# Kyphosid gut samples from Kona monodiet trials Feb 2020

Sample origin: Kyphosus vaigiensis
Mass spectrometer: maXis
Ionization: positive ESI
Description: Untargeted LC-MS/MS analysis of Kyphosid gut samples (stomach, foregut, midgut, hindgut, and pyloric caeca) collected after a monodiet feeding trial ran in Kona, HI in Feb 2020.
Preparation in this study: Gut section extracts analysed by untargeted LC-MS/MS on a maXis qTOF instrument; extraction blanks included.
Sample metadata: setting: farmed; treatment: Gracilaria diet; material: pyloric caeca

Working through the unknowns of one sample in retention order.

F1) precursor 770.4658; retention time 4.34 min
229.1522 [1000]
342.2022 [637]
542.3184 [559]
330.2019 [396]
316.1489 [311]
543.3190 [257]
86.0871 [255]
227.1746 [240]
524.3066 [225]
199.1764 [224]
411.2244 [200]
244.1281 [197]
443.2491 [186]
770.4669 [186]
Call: Ion formula probably C36H64N7O11+.
Peak assignments: 770.4669 precursor; 542.3184 C25H44N5O8+; 227.1746 C12H23N2O2+

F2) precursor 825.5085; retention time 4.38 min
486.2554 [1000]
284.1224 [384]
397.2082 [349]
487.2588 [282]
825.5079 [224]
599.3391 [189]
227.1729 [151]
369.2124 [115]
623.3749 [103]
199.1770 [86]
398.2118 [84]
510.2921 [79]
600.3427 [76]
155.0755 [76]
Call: Ion formula probably C39H69N8O11+.
Peak assignments: 825.5079 precursor; 486.2554 C21H36N5O8+; 227.1729 C8H19N8+

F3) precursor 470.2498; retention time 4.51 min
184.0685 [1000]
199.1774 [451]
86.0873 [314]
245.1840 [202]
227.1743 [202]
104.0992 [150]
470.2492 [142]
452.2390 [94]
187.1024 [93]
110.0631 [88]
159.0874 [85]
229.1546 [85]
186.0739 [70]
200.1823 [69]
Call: Ion formula probably C20H41NO9P+. A better scan would help confirm this. Much of the strong signal is not assigned to this ion.

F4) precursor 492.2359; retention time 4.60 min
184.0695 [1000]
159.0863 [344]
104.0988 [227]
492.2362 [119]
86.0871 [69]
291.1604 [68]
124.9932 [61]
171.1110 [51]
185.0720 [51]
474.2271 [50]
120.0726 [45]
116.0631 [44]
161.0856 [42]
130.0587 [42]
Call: Ion formula probably C20H40NNaO9P+. Another ion of the same compound would help confirm this.

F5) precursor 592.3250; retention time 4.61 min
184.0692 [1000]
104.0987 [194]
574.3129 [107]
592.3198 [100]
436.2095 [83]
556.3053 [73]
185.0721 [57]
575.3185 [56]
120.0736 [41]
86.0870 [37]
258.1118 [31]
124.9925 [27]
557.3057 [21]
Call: Ion formula probably C28H51NO10P+.

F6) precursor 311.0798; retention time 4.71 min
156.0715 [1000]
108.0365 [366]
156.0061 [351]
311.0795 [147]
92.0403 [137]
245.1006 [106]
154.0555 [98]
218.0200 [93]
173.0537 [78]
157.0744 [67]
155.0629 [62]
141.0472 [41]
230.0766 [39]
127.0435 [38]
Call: [M+H]+ of C12H14N4O4S; probably Sulfadimethoxine, COc1cc(NS(=O)(=O)c2ccc(N)cc2)nc(OC)n1 or a near isomer.
Ranked candidates for C12H14N4O4S [M+H]+: 0.24 Sulfadimethoxine, COc1cc(NS(=O)(=O)c2ccc(N)cc2)nc(OC)n1; 0.11 Sulfadoxine, COc1ncnc(NS(=O)(=O)c2ccc(N)cc2)c1OC; 0.03 sulphamoprine, COc1cc(OC)nc(NS(=O)(=O)c2ccc(N)cc2)n1; 0.62 other
Peak assignments: 311.0795 precursor; 155.0629 C7H11N2S+; 141.0472 C6H9N2S+

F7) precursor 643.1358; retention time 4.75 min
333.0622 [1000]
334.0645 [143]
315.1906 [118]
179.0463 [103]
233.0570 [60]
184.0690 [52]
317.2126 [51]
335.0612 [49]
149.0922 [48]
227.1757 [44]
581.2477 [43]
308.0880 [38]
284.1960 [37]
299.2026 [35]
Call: Ion formula probably C24H28N8NaO8S2+. A better scan would help confirm this.
Peak assignments: 227.1757 C12H23N2O2+; 149.0922 C5H13N2O3+

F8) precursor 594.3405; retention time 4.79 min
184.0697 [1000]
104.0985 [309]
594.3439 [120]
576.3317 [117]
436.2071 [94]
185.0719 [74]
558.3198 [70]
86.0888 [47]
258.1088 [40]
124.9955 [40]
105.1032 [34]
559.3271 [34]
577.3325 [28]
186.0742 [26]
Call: Ion formula probably C28H53NO10P+.

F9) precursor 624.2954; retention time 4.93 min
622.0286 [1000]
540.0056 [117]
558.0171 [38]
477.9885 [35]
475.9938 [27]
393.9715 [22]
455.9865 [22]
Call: Ion formula probably C30H46N3O9S+. A better scan would help confirm this. Much of the strong signal is not assigned to this ion.

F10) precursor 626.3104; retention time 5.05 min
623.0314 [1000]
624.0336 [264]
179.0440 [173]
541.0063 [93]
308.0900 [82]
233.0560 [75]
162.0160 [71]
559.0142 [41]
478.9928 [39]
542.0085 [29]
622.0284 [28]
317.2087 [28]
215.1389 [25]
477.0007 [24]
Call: Ion formula probably C30H48N3O9S+. Much of the strong signal is not assigned to this ion.

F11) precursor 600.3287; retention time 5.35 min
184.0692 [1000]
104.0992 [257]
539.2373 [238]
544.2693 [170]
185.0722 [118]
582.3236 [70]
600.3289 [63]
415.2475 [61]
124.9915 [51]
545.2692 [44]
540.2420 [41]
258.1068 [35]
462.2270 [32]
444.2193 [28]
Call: Ion formula probably C30H51NO9P+.

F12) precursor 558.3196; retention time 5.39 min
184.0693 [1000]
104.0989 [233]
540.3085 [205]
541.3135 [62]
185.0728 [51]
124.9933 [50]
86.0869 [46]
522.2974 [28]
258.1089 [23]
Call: Ion formula probably C28H49NO8P+. Another ion of the same compound would help confirm this.

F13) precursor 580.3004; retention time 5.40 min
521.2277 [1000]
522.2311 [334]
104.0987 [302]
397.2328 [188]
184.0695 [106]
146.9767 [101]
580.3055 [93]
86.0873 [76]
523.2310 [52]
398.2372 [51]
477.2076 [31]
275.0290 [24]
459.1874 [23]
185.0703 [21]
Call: Tentatively the lipid LPC 20:5;O (C28H48NO8P, [M+Na]+).
Peak assignments: 580.3055 precursor; 521.2277 C25H39NaO8P+ loss of C3H9N

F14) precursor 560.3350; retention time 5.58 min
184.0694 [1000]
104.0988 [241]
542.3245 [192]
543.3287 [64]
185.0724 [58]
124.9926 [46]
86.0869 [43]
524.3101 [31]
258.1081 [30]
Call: The ion is C28H51NO8P+. A better scan would help confirm this.

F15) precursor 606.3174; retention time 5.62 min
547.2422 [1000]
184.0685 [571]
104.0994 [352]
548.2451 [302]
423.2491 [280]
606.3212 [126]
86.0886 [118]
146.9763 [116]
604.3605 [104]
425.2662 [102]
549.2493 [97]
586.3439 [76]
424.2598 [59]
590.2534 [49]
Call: Ion formula probably C30H50NNaO8P+. Another ion of the same compound would help confirm this.

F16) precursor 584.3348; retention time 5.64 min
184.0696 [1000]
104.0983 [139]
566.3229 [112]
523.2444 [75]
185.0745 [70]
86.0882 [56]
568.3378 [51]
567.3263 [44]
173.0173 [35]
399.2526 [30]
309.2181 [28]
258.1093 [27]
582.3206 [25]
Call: Ion formula probably C30H51NO8P+.

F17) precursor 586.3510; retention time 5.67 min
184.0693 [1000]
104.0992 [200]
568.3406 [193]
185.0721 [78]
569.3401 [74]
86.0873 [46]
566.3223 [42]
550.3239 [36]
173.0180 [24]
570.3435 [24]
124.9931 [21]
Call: The ion is C30H53NO8P+.

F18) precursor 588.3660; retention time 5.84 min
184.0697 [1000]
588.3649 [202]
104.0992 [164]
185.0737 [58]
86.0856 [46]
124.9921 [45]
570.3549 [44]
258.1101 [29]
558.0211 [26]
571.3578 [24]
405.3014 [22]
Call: Ion formula probably C30H55NO8P+.

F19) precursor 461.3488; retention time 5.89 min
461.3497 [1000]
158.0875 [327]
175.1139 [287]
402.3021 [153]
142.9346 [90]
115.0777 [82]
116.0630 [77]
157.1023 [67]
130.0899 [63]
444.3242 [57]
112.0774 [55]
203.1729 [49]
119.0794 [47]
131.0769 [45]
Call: The ion is C26H45N4O3+.

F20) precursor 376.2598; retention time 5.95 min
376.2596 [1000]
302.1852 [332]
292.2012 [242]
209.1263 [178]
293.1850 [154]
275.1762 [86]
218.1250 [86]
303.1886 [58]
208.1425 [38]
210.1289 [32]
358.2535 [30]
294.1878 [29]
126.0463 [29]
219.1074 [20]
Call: Tentatively CC(C)(C)C(=O)Nc1cc(NC(=O)C(C)(C)C)cc(NC(=O)C(C)(C)C)c1 (C21H33N3O3, [M+H]+).
Ranked candidates for C21H33N3O3 [M+H]+: 0.70 CC(C)(C)C(=O)Nc1cc(NC(=O)C(C)(C)C)cc(NC(=O)C(C)(C)C)c1; 0.30 other
Peak assignments: 376.2596 precursor; 302.1852 C17H24N3O2+ loss of C4H10O; 293.1850 C16H25N2O3+ loss of C5H9N; 292.2012 C16H26N3O2+ loss of C5H8O; 275.1762 C16H23N2O2+

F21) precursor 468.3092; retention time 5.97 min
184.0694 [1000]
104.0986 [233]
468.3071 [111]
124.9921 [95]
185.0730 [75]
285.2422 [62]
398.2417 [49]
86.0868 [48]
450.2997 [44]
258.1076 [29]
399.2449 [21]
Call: The ion is C22H47NO7P+. A better scan would help confirm this.

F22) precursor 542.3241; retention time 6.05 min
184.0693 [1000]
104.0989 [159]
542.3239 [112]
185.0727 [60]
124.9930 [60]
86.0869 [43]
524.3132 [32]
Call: The ion is C28H49NO7P+.

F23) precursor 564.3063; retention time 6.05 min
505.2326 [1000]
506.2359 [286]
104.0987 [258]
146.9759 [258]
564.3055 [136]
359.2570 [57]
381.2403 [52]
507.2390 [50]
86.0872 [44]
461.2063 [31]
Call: Probably LPC 20:5, C28H48NO7P, as [M+Na]+.
Peak assignments: 564.3055 precursor; 505.2326 C25H39NaO7P+ loss of C3H9N

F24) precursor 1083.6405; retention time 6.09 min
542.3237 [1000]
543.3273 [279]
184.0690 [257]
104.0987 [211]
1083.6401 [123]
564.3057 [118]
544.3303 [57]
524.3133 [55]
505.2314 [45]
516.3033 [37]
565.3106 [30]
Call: Ion formula probably C56H97N2O14P2+. Much of the strong signal is not assigned to this ion.

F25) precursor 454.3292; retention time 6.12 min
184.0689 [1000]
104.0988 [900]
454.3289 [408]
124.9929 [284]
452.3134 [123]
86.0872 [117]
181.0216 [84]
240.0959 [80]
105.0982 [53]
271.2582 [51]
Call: Ion formula probably C22H49NO6P+. Much of the strong signal is not assigned to this ion.

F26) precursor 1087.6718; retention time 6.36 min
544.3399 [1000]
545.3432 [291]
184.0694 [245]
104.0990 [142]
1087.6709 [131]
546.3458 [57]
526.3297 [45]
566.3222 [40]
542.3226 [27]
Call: The ion is C56H101N2O14P2+. Much of the strong signal is not assigned to this ion.

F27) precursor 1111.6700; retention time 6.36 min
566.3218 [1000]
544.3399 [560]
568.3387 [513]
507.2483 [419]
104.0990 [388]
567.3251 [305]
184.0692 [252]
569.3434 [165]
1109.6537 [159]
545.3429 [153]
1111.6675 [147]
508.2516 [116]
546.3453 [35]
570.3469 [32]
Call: Ion formula probably C58H101N2O14P2+. Another ion of the same compound would help confirm this. Much of the strong signal is not assigned to this ion.

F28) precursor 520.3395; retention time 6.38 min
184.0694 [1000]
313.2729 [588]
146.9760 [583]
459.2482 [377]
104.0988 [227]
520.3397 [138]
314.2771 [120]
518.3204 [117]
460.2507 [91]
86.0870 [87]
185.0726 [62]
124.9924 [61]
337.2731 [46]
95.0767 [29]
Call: The ion is C26H51NO7P+.

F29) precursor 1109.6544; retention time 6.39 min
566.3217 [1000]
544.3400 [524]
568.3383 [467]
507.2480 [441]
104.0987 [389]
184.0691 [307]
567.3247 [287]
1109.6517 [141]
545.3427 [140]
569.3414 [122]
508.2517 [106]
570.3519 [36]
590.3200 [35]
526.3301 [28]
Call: Ion formula probably C56H100N2NaO14P2+. Much of the strong signal is not assigned to this ion.
